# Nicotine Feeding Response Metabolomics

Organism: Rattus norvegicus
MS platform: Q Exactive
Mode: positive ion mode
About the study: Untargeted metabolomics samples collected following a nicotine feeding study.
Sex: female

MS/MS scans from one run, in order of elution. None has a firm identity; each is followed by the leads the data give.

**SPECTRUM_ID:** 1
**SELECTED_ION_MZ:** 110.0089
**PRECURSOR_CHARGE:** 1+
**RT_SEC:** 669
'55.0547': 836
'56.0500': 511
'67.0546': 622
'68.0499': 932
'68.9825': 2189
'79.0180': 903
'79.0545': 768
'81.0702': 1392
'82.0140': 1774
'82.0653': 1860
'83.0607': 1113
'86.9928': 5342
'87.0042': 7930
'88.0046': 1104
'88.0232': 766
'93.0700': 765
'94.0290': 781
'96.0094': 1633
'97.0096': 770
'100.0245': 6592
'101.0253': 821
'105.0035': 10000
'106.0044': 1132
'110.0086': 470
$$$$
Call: Reads as magnesium adduct ion (MgC3H4NO2+).

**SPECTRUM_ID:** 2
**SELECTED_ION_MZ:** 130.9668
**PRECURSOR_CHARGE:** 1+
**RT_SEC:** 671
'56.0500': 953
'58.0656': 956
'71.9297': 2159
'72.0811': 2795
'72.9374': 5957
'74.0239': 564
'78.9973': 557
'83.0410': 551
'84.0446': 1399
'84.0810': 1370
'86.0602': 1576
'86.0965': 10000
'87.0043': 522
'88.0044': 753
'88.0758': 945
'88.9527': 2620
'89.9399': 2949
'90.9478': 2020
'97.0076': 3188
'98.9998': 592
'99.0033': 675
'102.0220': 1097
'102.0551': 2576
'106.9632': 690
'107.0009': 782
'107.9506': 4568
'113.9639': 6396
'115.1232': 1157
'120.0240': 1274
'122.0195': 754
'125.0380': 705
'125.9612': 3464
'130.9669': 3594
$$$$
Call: Reads as iron adduct ion (FeC2H5NO2+).

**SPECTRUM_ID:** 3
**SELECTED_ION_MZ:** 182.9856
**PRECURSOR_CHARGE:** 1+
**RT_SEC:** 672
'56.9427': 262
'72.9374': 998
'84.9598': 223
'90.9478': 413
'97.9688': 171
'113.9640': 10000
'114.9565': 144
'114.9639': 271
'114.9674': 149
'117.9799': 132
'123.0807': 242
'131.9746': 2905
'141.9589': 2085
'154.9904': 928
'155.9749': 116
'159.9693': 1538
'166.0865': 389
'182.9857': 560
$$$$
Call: Reads as inorganic or metal-containing ion.

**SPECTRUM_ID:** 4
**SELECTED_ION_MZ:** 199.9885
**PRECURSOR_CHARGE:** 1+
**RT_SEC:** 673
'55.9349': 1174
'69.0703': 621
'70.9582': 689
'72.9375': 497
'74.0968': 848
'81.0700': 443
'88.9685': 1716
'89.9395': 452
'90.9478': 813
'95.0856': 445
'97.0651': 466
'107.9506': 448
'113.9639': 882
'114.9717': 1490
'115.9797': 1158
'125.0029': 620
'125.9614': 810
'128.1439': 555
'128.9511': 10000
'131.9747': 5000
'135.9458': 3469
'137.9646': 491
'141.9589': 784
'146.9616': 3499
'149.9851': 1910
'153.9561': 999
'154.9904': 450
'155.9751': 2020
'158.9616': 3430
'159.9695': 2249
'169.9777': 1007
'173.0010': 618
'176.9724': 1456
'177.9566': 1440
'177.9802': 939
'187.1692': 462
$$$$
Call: Reads as inorganic or metal-containing ion.

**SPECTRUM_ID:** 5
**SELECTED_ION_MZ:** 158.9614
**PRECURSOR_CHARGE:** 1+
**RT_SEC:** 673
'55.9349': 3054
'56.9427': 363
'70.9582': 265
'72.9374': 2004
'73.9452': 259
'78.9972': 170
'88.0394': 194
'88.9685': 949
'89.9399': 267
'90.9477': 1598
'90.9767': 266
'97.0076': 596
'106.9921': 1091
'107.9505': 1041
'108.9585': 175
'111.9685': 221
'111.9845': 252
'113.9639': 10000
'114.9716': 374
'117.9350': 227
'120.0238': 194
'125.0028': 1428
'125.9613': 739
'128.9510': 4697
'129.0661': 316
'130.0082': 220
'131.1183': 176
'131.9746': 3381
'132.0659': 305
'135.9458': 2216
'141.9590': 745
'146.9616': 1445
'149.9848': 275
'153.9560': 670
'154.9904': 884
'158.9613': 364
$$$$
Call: Reads as inorganic or metal-containing ion.

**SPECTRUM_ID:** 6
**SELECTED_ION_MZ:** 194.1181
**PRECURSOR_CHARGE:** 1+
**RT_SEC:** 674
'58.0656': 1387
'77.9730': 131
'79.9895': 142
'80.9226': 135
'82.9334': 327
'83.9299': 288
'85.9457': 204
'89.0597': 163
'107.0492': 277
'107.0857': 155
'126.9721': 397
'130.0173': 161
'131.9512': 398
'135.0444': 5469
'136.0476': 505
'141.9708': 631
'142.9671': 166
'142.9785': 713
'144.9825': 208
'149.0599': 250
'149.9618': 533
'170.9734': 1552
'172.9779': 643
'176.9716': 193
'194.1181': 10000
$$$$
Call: Likely formula C11H15NO2 ([M+H]+, ion C11H16NO2+). A better scan would help confirm this.
Peak formulas, by exact mass: m/z 58.0656 C3H8N+ (C8H8O2 lost); m/z 107.0492 C7H7O+ (C4H9NO lost); m/z 135.0444 C8H7O2+ (C3H9N lost); m/z 149.0599 C9H9O2+ (C2H7N lost); m/z 194.1181 C11H16NO2+ precursor

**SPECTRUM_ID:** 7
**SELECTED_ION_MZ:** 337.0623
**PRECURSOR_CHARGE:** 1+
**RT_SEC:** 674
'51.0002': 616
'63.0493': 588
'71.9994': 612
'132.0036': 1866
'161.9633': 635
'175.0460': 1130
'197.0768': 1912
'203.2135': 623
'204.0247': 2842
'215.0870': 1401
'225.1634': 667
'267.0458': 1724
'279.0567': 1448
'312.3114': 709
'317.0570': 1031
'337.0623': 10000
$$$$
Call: Neutral losses: HF to 317.0570. Candidate ion formulas, none certain: C16H12F3N2OS+ 0.08.

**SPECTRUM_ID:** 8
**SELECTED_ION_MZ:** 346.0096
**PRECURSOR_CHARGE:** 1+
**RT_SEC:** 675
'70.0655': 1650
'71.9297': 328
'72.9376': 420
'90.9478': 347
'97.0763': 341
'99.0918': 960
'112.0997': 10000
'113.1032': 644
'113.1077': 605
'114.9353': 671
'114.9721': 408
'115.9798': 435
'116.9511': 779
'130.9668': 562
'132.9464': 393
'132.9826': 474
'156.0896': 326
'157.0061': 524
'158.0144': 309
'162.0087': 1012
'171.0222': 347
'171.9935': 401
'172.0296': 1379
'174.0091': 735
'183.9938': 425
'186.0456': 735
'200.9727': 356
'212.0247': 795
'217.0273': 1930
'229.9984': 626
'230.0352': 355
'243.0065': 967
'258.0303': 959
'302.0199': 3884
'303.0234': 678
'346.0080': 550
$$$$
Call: Neutral losses: CO2 to 302.0199. Small ions: 113.1077 C6H13N2+, 99.0918 C5H11N2+, 70.0655 C4H8N+.
